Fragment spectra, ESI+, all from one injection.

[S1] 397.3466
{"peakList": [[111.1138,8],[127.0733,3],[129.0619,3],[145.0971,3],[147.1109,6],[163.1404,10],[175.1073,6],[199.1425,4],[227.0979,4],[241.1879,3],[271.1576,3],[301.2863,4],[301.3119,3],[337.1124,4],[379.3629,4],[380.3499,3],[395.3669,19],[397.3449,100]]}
Best ion formula, uncertain: C28H45O+. This scan alone may not settle the call. RT = 407 s

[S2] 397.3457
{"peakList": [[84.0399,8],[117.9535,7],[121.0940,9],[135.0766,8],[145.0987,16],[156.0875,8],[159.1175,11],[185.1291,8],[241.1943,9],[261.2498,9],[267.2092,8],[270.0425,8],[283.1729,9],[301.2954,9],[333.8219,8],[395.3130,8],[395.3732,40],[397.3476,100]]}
Best ion formula, uncertain: C28H45O+. This scan alone may not settle the call. RT = 408 s

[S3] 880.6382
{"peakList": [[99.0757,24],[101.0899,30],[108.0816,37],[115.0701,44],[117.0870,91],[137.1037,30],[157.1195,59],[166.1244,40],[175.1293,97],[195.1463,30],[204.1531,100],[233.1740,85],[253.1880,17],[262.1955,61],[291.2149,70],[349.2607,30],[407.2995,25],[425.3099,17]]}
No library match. Formula: undetermined. Small ions: 108.0816 C7H10N+. RT = 410 s

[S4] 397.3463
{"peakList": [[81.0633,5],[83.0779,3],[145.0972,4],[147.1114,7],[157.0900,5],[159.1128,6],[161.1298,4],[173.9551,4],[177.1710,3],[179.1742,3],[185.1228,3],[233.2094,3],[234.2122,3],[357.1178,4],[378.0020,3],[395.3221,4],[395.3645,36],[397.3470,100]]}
Ion formula C28H45O+; adduct and structure open. This scan alone may not settle the call. RT = 412 s

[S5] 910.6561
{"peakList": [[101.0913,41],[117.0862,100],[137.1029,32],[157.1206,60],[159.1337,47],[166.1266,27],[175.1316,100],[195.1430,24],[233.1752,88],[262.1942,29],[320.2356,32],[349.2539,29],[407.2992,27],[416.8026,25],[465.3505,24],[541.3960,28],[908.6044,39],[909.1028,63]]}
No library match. Formula: undetermined. RT = 415 s

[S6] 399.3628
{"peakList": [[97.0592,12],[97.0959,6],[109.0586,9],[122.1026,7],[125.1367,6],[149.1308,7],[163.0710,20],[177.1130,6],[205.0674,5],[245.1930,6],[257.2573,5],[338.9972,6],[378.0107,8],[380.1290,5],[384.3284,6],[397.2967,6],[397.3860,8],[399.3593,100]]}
Best ion formula, uncertain: C28H47O+. This scan alone may not settle the call. RT = 417 s

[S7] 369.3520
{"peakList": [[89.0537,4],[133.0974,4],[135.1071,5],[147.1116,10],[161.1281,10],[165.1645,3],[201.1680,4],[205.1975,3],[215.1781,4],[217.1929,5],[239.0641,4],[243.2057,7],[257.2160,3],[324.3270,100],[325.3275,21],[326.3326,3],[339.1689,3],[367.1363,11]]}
Ion formula C27H45+; adduct and structure open. This scan alone may not settle the call. RT = 418 s

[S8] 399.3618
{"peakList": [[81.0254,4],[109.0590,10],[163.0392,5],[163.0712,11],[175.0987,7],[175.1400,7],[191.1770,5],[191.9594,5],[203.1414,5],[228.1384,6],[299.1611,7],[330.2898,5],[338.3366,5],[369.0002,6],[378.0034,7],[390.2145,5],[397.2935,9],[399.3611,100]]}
Best ion formula, uncertain: C28H47O+. This scan alone may not settle the call. RT = 418 s

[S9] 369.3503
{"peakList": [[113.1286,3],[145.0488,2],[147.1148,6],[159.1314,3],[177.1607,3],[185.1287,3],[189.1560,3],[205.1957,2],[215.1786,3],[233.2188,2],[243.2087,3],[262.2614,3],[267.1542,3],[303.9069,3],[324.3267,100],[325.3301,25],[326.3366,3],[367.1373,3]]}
Best ion formula, uncertain: C27H45+. This scan alone may not settle the call. RT = 419 s

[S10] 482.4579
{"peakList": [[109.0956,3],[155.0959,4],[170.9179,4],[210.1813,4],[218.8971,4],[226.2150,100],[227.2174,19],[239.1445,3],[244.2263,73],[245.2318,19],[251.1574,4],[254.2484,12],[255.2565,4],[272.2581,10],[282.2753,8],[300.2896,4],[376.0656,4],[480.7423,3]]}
Best ion formula, uncertain: C30H60NO3+. Estimated probability 0.58. RT = 421 s.
Possible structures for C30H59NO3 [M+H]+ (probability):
  CCCCCCCCCCCCCCCC(=O)OCCNC(=O)CCCCCCCCCCC (in silico) (14%)
  none of these (86%)
Peak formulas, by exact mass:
  300.2896 C18H38NO2+
  282.2753 C18H36NO+
  272.2581 C16H34NO2+
  254.2484 C16H32NO+
  244.2263 C14H30NO2+
  226.2150 C14H28NO+

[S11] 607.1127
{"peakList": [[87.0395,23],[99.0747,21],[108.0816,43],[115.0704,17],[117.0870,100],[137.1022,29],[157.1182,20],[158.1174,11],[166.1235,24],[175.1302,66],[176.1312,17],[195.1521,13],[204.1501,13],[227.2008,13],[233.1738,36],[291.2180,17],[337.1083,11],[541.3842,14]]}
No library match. Formula: undetermined. Small ions: 166.1235 C10H16NO+, 108.0816 C7H10N+. RT = 424 s

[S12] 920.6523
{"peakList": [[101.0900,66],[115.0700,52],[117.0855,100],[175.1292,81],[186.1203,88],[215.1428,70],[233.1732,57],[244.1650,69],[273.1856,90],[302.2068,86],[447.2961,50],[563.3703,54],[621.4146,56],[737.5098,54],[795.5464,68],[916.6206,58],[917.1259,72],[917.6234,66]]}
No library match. Formula: undetermined. RT = 425 s

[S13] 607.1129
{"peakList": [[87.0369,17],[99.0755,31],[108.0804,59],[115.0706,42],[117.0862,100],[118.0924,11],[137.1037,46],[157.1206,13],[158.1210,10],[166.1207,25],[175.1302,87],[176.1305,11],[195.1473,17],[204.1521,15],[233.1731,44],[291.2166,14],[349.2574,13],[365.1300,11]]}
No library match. Formula: undetermined. RT = 425 s

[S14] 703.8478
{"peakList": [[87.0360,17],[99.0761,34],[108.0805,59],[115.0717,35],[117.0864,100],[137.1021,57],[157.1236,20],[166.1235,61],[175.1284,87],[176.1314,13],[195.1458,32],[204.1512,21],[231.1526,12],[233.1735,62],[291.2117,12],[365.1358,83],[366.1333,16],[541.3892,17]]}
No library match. Formula: undetermined. Small ions: 166.1235 C10H16NO+, 108.0805 C7H10N+. RT = 427 s

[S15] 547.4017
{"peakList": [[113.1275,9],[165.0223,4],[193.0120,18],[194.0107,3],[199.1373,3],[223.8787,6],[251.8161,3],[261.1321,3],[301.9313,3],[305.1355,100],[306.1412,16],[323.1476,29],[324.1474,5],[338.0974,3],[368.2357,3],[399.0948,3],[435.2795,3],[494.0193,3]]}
[M+H]+ of C33H54O6; a weak lead is Tris(2-ethylhexyl)trimellitate, CCCCC(CC)COC(=O)c1ccc(C(=O)OCC(CC)CCCC)c(C(=O)OCC(CC)CCCC)c1 or something close to it. Likely class: Benzene and substituted derivatives. Estimated probability 0.58. RT = 431 s.
Possible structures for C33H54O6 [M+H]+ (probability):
  Tris(2-ethylhexyl)trimellitate, CCCCC(CC)COC(=O)c1ccc(C(=O)OCC(CC)CCCC)c(C(=O)OCC(CC)CCCC)c1 (31%)
  trioctyl benzene-1,2,4-tricarboxylate, CCCCCCCCOC(=O)c1ccc(C(=O)OCCCCCCCC)c(C(=O)OCCCCCCCC)c1 (15%)
  tris(2-methylheptyl) benzene-1,2,4-tricarboxylate, CCCCCC(C)COC(=O)c1ccc(C(=O)OCC(C)CCCCC)c(C(=O)OCC(C)CCCCC)c1 (14%)
  CCCCCC(C)COC(=O)c1ccc(C(=O)OCCC(C)CCCC)c(C(=O)OCCCCC(C)CC)c1 (3%)
  none of these (37%)
Peak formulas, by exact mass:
  323.1476 C17H23O6+
  305.1355 C17H21O5+
  193.0120 C9H5O5+

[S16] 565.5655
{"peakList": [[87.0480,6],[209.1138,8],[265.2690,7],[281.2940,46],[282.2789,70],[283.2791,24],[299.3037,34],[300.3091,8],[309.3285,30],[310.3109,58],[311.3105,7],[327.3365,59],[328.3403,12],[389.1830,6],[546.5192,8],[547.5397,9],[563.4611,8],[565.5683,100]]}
[M+H]+ of C36H72N2O2; a weak lead is N-[2-(hexadecanoylamino)ethyl]octadecanamide, CCCCCCCCCCCCCCCCCC(=O)NCCNC(=O)CCCCCCCCCCCCCCC or something close to it. Estimated probability 0.70. RT = 439 s.
Possible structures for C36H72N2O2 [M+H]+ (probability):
  N-[2-(hexadecanoylamino)ethyl]octadecanamide, CCCCCCCCCCCCCCCCCC(=O)NCCNC(=O)CCCCCCCCCCCCCCC (70%)
  none of these (30%)
Peak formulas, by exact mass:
  565.5683 C36H73N2O2+ precursor
  327.3365 C20H43N2O+
  310.3109 C20H40NO+
  299.3037 C18H39N2O+
  282.2789 C18H36NO+
  281.2940 C18H37N2+

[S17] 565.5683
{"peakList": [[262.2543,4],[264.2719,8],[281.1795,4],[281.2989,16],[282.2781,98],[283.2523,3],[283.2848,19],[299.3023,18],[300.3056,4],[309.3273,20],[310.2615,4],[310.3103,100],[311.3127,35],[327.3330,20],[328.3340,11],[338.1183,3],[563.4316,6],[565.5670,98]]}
Likely N-[2-(hexadecanoylamino)ethyl]octadecanamide, CCCCCCCCCCCCCCCCCC(=O)NCCNC(=O)CCCCCCCCCCCCCCC or a close isomer (C36H72N2O2, [M+H]+). Estimated probability 0.71. RT = 441 s.
Possible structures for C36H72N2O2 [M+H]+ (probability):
  N-[2-(hexadecanoylamino)ethyl]octadecanamide, CCCCCCCCCCCCCCCCCC(=O)NCCNC(=O)CCCCCCCCCCCCCCC (71%)
  none of these (29%)
Peak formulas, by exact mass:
  565.5670 C36H73N2O2+ precursor
  327.3330 C20H43N2O+
  310.3103 C20H40NO+
  309.3273 C20H41N2+
  299.3023 C18H39N2O+
  282.2781 C18H36NO+

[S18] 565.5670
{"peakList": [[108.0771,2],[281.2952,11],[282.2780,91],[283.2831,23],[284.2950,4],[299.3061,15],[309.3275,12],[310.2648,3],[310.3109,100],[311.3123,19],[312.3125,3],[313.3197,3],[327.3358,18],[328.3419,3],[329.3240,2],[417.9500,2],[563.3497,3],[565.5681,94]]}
Likely N-[2-(hexadecanoylamino)ethyl]octadecanamide, CCCCCCCCCCCCCCCCCC(=O)NCCNC(=O)CCCCCCCCCCCCCCC or a close isomer (C36H72N2O2, [M+H]+). Estimated probability 0.72. RT = 442 s.
Possible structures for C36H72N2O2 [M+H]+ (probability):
  N-[2-(hexadecanoylamino)ethyl]octadecanamide, CCCCCCCCCCCCCCCCCC(=O)NCCNC(=O)CCCCCCCCCCCCCCC (72%)
  none of these (28%)
Peak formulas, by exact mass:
  565.5681 C36H73N2O2+ precursor
  327.3358 C20H43N2O+
  310.3109 C20H40NO+
  309.3275 C20H41N2+
  299.3061 C18H39N2O+
  282.2780 C18H36NO+
  281.2952 C18H37N2+

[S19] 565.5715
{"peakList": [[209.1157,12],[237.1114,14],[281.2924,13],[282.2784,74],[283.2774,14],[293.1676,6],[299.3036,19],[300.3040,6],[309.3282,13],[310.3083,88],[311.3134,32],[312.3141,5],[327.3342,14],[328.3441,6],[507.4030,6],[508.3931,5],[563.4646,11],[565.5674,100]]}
[M+H]+ of C36H72N2O2; a weak lead is N-[2-(hexadecanoylamino)ethyl]octadecanamide, CCCCCCCCCCCCCCCCCC(=O)NCCNC(=O)CCCCCCCCCCCCCCC or something close to it. This scan alone may not settle the call. Estimated probability 0.69. RT = 444 s.
Possible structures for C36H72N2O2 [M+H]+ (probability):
  N-[2-(hexadecanoylamino)ethyl]octadecanamide, CCCCCCCCCCCCCCCCCC(=O)NCCNC(=O)CCCCCCCCCCCCCCC (69%)
  none of these (31%)
Peak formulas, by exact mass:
  565.5674 C36H73N2O2+ precursor
  327.3342 C20H43N2O+
  310.3083 C20H40NO+
  309.3282 C20H41N2+
  299.3036 C18H39N2O+
  282.2784 C18H36NO+
  281.2924 C18H37N2+

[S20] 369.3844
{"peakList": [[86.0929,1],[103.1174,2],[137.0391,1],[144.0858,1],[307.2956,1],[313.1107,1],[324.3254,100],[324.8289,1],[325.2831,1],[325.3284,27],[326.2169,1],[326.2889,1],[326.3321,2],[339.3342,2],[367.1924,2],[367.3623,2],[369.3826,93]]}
[M+H]+ of C23H48N2O; a weak lead is Stearamidopropyl dimethylamine, CCCCCCCCCCCCCCCCCC(=O)NCCCN(C)C or something close to it. This scan alone may not settle the call. Estimated probability 0.63. RT = 445 s.
Possible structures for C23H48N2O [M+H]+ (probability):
  Stearamidopropyl dimethylamine, CCCCCCCCCCCCCCCCCC(=O)NCCCN(C)C (63%)
  N-[3-(dimethylamino)propyl]-16-methylheptadecanamide, CC(C)CCCCCCCCCCCCCCC(=O)NCCCN(C)C (5%)
  none of these (32%)
Peak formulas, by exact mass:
  369.3826 C23H49N2O+ precursor
  324.3254 C21H42NO+ (loss of C2H7N)

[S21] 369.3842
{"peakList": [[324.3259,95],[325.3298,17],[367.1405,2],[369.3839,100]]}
Ion C23H49N2O+, likely [M+H]+ of C23H48N2O; structure open. Estimated probability 0.83. RT = 448 s.
Possible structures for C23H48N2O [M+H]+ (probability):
  Stearamidopropyl dimethylamine, CCCCCCCCCCCCCCCCCC(=O)NCCCN(C)C (30%)
  N-[3-(dimethylamino)propyl]-16-methylheptadecanamide, CC(C)CCCCCCCCCCCCCCC(=O)NCCCN(C)C (30%)
  N-[1-(dimethylamino)propan-2-yl]octadecanamide, CCCCCCCCCCCCCCCCCC(=O)NC(C)CN(C)C (4%)
  none of these (36%)
Peak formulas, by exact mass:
  369.3839 C23H49N2O+ precursor
  324.3259 C21H42NO+ (loss of C2H7N)

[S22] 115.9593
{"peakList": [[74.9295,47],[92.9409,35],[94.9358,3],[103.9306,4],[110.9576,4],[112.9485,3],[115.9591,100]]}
Likely inorganic or metal-containing ion. Estimated probability 0.80. RT = 448 s

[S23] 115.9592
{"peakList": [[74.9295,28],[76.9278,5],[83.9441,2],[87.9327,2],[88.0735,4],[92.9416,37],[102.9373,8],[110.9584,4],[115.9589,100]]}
Likely inorganic or metal-containing ion. Estimated probability 0.80. RT = 449 s

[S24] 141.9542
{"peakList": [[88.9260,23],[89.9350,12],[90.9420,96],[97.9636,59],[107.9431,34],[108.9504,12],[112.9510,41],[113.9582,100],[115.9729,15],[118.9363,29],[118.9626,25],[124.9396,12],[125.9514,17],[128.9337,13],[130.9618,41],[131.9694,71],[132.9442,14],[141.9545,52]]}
Likely inorganic or metal-containing ion. Estimated probability 0.80. RT = 452 s

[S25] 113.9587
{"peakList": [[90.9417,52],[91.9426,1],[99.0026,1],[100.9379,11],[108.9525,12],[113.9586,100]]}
Likely inorganic or metal-containing ion. This scan alone may not settle the call. Estimated probability 0.67. RT = 453 s

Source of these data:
Organism: Homo sapiens
Mass spectrometer: maXis
Material: skin
Clinical group: healthy
Study: DrugMetabolism
Keywords: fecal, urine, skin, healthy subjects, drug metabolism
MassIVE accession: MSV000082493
